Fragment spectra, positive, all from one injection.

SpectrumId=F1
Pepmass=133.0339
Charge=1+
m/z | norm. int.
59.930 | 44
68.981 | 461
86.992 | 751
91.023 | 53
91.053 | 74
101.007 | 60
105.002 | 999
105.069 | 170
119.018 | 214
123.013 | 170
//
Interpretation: Likely magnesium adduct ion: MgC3H9O4+. tR 834 s.

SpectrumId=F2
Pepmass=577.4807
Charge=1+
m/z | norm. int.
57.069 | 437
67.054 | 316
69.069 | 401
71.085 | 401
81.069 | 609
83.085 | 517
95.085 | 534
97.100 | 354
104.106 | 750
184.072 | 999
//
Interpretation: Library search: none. Formula: undetermined. By mass alone: 104.106 C5H14NO+, 97.100 C7H13+, 95.085 C7H11+, 83.085 C6H11+, 81.069 C6H9+, 71.085 C5H11+, 69.069 C5H9+, 67.054 C5H7+, 57.069 C4H9+. tR 834 s.

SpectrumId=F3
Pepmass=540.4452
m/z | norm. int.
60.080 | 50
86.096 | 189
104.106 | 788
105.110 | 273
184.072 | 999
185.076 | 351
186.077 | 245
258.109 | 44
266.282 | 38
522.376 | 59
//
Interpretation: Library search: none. Formula: undetermined. By mass alone: 104.106 C5H14NO+, 86.096 C5H12N+. tR 835 s.

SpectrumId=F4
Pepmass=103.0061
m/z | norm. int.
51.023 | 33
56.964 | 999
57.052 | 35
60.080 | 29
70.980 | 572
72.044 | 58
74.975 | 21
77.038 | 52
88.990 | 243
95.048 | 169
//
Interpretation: Likely calcium adduct ion: CaC2H7O2+. tR 835 s.

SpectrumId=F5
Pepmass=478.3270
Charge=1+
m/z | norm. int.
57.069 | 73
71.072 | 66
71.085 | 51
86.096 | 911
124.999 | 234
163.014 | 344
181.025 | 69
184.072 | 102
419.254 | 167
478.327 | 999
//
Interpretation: Tentatively the lipid LPC 16:0 (C24H50NO7P, [M+H-H2O]+). tR 835 s.
Peak assignments: m/z 57.069 C4H9+; m/z 71.085 C5H11+; m/z 86.096 C5H12N+; m/z 124.999 C2H6O4P+; m/z 163.014 C5H8O4P+; m/z 181.025 C5H10O5P+; m/z 184.072 C5H15NO4P+; m/z 419.254 C21H40O6P+; m/z 478.327 C24H49NO6P+ precursor

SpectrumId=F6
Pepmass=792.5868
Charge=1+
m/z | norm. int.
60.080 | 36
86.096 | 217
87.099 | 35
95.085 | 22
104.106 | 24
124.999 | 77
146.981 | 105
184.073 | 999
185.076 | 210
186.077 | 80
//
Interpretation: Probably PC O-38:6, C46H82NO7P, as [M+H]+. tR 838 s.
Peak assignments: m/z 86.096 C5H12N+; m/z 124.999 C2H6O4P+; m/z 184.073 C5H15NO4P+

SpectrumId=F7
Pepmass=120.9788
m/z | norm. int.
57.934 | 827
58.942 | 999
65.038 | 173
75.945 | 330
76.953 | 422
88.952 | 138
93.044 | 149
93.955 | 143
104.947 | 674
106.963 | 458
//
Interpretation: Reads as inorganic or metal-containing ion. tR 839 s.

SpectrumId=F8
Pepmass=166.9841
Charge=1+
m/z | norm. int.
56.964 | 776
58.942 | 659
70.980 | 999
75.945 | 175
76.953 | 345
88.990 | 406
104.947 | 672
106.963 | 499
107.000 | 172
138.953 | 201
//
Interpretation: Reads as inorganic or metal-containing ion. tR 839 s.

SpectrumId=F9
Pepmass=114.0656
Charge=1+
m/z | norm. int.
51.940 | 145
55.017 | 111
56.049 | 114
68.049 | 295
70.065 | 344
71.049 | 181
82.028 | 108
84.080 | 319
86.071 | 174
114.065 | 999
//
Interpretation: Likely formula C4H7N3O ([M+H]+, ion C4H8N3O+). tR 839 s.

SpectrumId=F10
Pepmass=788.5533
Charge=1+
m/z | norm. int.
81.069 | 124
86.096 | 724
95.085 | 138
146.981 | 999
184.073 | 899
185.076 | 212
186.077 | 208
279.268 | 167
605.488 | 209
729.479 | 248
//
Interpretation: Probably PC O-36:5, C44H80NO7P, as [M+Na]+. tR 840 s.
Peak assignments: m/z 81.069 C6H9+; m/z 86.096 C5H12N+; m/z 95.085 C7H11+; m/z 146.981 C2H5NaO4P+; m/z 605.488 C41H65O3+; m/z 729.479 C41H71NaO7P+

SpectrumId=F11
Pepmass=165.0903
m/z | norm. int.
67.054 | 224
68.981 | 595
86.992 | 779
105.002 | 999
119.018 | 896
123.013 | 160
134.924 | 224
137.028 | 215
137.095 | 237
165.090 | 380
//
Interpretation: Best ion formula, uncertain: C10H13O2+. Possibly formed in the source. Some main peaks are unassigned, so the spectrum may be mixed. tR 841 s.

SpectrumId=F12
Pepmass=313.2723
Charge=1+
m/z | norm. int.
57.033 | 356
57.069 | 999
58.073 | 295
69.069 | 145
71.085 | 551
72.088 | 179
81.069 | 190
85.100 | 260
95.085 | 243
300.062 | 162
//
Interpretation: Tentatively the lipid MG 16:0 (C19H38O4, [M+H-H2O]+). tR 843 s.
Peak assignments: m/z 57.033 C3H5O+; m/z 57.069 C4H9+; m/z 69.069 C5H9+; m/z 71.085 C5H11+; m/z 81.069 C6H9+; m/z 85.100 C6H13+; m/z 95.085 C7H11+

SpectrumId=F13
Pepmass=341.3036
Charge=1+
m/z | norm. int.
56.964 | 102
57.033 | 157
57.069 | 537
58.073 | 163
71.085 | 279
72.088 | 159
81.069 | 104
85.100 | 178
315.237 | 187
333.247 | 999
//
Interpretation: Ion formula C21H41O3+; adduct and structure open. Some main peaks are unassigned, so the spectrum may be mixed. tR 844 s.

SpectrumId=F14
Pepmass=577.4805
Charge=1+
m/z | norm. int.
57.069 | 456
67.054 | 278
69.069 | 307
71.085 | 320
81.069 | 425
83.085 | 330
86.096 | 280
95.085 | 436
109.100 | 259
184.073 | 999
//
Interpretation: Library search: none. Formula: undetermined. By mass alone: 109.100 C8H13+, 95.085 C7H11+, 86.096 C5H12N+, 83.085 C6H11+, 81.069 C6H9+, 71.085 C5H11+, 69.069 C5H9+, 67.054 C5H7+, 57.069 C4H9+. tR 845 s.

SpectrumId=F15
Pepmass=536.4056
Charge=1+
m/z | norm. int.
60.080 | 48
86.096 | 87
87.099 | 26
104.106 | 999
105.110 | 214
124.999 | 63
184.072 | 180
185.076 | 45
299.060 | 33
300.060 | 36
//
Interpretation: Probably LPC O-20:1, C28H58NO6P, as [M+H]+. tR 847 s.
Peak assignments: m/z 60.080 C3H10N+; m/z 86.096 C5H12N+; m/z 104.106 C5H14NO+; m/z 124.999 C2H6O4P+; m/z 184.072 C5H15NO4P+

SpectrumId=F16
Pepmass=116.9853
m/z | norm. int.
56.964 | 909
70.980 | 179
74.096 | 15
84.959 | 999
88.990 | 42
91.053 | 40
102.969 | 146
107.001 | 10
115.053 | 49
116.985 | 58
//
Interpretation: Reads as inorganic or metal-containing ion. tR 848 s.

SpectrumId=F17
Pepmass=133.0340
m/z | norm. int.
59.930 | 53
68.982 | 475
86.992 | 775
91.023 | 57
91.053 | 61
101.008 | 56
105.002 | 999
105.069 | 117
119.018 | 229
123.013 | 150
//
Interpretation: Likely magnesium adduct ion: MgC3H9O4+. tR 848 s.

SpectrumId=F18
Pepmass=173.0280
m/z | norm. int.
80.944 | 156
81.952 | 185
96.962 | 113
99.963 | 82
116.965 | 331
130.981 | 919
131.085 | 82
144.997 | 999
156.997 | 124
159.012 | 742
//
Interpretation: Reads as inorganic or metal-containing ion. This scan alone may not settle the call. tR 848 s.

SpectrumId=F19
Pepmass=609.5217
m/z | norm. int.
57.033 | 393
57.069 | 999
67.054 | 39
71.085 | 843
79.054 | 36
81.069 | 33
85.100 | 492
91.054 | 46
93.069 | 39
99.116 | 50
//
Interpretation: Best ion formula, uncertain: C41H69O3+. tR 850 s.
Peak assignments: m/z 57.033 C3H5O+; m/z 57.069 C4H9+; m/z 71.085 C5H11+; m/z 85.100 C6H13+; m/z 91.054 C7H7+; m/z 99.116 C7H15+

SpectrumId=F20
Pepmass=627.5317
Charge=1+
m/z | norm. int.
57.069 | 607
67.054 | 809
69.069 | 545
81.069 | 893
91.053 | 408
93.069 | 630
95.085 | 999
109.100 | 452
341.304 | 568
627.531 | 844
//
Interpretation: Likely formula C41H72O5 ([M+H-H2O]+, ion C41H71O4+). Likely class: Glycerolipids. tR 852 s.
Peak assignments: m/z 57.069 C4H9+; m/z 67.054 C5H7+; m/z 69.069 C5H9+; m/z 81.069 C6H9+; m/z 91.053 C7H7+; m/z 93.069 C7H9+; m/z 95.085 C7H11+; m/z 109.100 C8H13+; m/z 341.304 C21H41O3+; m/z 627.531 C41H71O4+ precursor

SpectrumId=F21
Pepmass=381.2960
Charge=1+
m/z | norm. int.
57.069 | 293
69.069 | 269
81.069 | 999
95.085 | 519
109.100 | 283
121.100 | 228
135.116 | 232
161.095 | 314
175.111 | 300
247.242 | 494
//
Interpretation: Best ion formula, uncertain: C21H42NaO4+. This ion alone may not settle the call. tR 855 s.
Peak assignments: m/z 57.069 C4H9+; m/z 69.069 C5H9+; m/z 81.069 C6H9+; m/z 95.085 C7H11+; m/z 109.100 C8H13+; m/z 121.100 C9H13+; m/z 135.116 C10H15+

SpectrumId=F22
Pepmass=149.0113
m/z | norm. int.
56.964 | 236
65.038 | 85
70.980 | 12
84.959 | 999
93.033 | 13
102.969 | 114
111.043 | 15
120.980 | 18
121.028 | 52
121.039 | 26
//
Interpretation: Likely calcium adduct ion: CaC3H9O4+. This scan alone may not settle the call. tR 855 s.

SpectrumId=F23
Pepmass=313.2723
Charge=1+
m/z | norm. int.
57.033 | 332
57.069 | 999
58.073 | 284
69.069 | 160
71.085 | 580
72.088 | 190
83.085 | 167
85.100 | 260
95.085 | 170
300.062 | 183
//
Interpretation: Tentatively the lipid MG 16:0 (C19H38O4, [M+H-H2O]+). tR 855 s.
Peak assignments: m/z 57.033 C3H5O+; m/z 57.069 C4H9+; m/z 69.069 C5H9+; m/z 71.085 C5H11+; m/z 83.085 C6H11+; m/z 85.100 C6H13+; m/z 95.085 C7H11+

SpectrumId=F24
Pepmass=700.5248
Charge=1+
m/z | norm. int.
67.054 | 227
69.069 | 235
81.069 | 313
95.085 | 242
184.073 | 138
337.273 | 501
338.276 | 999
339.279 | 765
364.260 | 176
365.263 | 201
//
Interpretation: Ion formula C39H75NO7P+; adduct and structure open. tR 855 s.
Peak assignments: m/z 67.054 C5H7+; m/z 69.069 C5H9+; m/z 81.069 C6H9+; m/z 95.085 C7H11+; m/z 184.073 C5H15NO4P+

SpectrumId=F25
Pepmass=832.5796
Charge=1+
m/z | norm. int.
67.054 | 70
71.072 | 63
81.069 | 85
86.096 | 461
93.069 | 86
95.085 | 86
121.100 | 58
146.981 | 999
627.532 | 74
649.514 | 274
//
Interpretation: Likely formula C46H84NO8P ([M+Na]+, ion C46H84NNaO8P+). Likely class: Glycerophospholipids. tR 856 s.
Peak assignments: m/z 67.054 C5H7+; m/z 81.069 C6H9+; m/z 86.096 C5H12N+; m/z 93.069 C7H9+; m/z 95.085 C7H11+; m/z 121.100 C9H13+; m/z 146.981 C2H5NaO4P+

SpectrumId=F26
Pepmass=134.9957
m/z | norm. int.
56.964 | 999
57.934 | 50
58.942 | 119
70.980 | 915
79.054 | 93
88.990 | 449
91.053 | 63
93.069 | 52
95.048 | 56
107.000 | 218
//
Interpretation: Likely calcium adduct ion: CaC2H7O4+. tR 857 s.

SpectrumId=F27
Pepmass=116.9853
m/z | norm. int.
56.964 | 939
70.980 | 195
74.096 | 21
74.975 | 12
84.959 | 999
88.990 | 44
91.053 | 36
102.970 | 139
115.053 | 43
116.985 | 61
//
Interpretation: Reads as inorganic or metal-containing ion. tR 859 s.

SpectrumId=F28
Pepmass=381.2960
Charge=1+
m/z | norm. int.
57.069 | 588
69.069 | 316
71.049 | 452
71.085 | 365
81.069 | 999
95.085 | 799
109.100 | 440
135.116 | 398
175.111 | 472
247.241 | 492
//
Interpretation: Probably MG 18:0, C21H42O4, as [M+Na]+. This ion alone may not settle the call. tR 859 s.
Peak assignments: m/z 57.069 C4H9+; m/z 69.069 C5H9+; m/z 71.049 C4H7O+; m/z 71.085 C5H11+; m/z 81.069 C6H9+; m/z 95.085 C7H11+; m/z 109.100 C8H13+; m/z 135.116 C10H15+

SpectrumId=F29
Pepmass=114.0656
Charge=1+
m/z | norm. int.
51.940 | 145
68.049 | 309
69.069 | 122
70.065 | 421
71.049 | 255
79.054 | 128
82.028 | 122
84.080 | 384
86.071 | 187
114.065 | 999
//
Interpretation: Likely formula C4H7N3O ([M+H]+, ion C4H8N3O+). tR 859 s.

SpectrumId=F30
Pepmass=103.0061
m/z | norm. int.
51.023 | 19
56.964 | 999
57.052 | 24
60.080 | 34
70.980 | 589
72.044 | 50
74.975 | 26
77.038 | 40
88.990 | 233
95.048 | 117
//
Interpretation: Likely calcium adduct ion: CaC2H7O2+. tR 860 s.

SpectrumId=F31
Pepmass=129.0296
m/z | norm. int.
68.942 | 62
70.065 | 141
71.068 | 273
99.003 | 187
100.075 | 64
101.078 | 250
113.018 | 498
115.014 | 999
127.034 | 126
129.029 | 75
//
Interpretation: Likely magnesium adduct ion: MgC6H5N2+. tR 860 s.

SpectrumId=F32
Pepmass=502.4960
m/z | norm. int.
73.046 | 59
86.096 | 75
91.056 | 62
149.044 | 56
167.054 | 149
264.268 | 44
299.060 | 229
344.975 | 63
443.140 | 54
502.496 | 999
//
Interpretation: Reads as siloxane background ion. tR 860 s.

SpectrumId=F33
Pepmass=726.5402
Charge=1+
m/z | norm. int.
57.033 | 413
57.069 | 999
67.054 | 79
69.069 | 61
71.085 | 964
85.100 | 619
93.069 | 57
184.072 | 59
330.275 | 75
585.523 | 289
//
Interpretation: Best ion formula, uncertain: C41H77NO7P+. tR 866 s.
Peak assignments: m/z 57.033 C3H5O+; m/z 57.069 C4H9+; m/z 67.054 C5H7+; m/z 69.069 C5H9+; m/z 71.085 C5H11+; m/z 85.100 C6H13+; m/z 93.069 C7H9+; m/z 184.072 C5H15NO4P+

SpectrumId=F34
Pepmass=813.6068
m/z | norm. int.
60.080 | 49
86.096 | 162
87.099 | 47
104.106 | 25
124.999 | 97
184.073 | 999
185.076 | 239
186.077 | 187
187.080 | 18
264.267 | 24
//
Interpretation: Best ion formula, uncertain: C45H86N2O8P+. This ion alone may not settle the call. tR 866 s.
Peak assignments: m/z 60.080 C3H10N+; m/z 86.096 C5H12N+; m/z 124.999 C2H6O4P+; m/z 184.073 C5H15NO4P+

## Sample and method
Species: Homo sapiens
Mass spectrometer: Orbitrap Fusion Lumos
Preparation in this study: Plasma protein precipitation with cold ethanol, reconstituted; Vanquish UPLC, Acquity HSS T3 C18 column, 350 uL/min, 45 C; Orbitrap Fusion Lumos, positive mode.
Extract: cold ethanol protein precipitation
Method: C18 HSS T3, positive mode
Material: plasma (NIST RM 8231 suite)
Group: suite 2 material B
Dataset: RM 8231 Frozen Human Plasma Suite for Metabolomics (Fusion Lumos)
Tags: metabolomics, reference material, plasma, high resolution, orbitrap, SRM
